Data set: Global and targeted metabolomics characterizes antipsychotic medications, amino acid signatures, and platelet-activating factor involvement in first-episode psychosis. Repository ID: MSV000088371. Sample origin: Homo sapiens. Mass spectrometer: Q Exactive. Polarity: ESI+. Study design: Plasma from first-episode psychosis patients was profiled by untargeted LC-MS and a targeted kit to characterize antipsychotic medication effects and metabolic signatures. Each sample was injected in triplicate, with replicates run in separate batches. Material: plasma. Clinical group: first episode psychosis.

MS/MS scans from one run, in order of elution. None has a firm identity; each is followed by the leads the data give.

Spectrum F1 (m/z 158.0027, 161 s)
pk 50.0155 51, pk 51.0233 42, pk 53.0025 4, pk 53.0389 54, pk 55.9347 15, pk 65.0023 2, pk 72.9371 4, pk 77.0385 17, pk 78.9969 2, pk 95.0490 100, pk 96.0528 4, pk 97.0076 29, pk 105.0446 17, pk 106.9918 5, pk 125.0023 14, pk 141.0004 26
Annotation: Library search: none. No confident formula.

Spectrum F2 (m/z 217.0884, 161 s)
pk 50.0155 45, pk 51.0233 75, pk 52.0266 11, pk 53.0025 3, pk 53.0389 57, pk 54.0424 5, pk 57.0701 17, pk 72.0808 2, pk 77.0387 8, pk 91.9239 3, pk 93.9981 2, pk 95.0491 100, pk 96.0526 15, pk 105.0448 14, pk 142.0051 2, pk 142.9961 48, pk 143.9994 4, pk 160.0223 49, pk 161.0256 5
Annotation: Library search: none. Formula candidates: C10H17O3S+ (53% of fragment height). Low-mass fragments fit 95.0491 C6H7O+, 57.0701 C4H9+, 53.0389 C4H5+, 51.0233 C4H3+.

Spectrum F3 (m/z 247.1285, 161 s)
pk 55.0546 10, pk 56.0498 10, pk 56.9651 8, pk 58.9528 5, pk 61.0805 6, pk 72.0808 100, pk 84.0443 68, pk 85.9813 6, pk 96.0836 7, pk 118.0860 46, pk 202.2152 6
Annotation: [M+H]+ of C10H18N2O5; best candidate, uncertain: gamma-glutamylvaline, CC(C)C(NC(=O)CCC(N)C(=O)O)C(=O)O. Class: Carboxylic acids and derivatives.
Fragment ions: 118.0860 C5H12NO2+; 84.0443 C4H6NO+; 72.0808 C4H10N+; 56.0498 C3H6N+; 55.0546 C4H7+
Candidates for C10H18N2O5 [M+H]+, with the chance of each: gamma-glutamylvaline, CC(C)C(NC(=O)CCC(N)C(=O)O)C(=O)O: 69%; 2-amino-5-[[(1S)-1-carboxybutyl]amino]-5-oxopentanoic acid, CCCC(NC(=O)CCC(N)C(=O)O)C(=O)O: 4%; none of these: 27%

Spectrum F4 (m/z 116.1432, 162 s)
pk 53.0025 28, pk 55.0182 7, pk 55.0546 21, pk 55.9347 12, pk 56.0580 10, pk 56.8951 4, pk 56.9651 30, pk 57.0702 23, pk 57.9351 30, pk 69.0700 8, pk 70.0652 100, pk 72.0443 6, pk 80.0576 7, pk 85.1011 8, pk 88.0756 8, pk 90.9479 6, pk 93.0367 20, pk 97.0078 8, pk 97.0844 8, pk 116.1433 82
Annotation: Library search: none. No confident formula. Losses from the precursor: C3H9N to 57.0702. Low-mass fragments fit 85.1011 C6H13+, 57.0702 C4H9+.

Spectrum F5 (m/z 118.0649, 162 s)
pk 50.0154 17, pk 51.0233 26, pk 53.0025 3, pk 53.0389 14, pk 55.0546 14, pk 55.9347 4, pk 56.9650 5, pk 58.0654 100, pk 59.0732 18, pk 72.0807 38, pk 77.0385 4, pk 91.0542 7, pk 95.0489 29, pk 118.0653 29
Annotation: The ion is C8H8N+.

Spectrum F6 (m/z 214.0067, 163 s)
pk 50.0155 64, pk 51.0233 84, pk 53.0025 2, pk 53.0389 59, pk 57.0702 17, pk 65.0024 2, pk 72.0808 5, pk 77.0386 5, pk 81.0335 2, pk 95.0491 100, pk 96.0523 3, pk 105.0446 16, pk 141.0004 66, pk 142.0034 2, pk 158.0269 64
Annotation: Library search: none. No confident formula.

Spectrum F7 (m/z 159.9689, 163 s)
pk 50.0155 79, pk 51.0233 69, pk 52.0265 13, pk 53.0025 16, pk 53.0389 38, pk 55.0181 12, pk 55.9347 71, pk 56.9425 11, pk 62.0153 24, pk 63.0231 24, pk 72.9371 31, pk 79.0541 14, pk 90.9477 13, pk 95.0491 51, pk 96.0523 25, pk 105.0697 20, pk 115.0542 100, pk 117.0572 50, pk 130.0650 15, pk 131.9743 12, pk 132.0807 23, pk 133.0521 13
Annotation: Reads as iron adduct ion (FeC3H6NO3+). This scan alone may not settle the call.

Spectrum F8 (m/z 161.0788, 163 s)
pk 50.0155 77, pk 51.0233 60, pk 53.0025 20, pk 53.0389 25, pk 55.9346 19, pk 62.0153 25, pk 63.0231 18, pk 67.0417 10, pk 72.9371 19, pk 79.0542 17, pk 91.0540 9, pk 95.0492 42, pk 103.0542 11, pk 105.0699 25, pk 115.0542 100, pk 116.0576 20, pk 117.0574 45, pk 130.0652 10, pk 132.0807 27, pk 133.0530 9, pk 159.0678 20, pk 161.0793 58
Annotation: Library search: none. No confident formula.
